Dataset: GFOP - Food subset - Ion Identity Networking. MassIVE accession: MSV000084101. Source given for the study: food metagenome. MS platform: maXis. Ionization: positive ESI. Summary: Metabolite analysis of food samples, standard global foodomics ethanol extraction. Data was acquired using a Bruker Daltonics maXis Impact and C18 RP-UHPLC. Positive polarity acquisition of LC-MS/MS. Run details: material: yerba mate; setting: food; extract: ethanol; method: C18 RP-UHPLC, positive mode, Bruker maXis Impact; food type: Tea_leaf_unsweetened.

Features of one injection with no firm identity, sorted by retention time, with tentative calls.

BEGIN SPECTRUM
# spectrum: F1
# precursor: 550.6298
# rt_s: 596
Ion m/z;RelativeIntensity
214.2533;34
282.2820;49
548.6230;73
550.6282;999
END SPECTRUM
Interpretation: Ion formula probably C38H80N+.

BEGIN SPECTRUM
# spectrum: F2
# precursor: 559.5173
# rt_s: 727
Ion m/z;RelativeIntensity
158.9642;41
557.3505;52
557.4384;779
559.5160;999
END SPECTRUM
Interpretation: The ion is C34H68N2NaO2+. Another ion of the same compound would help confirm this.

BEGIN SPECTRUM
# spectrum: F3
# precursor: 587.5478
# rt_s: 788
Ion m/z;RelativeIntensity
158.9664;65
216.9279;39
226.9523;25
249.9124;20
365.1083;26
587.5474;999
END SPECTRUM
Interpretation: Reads as inorganic or metal-containing ion. Confidence 0.65.
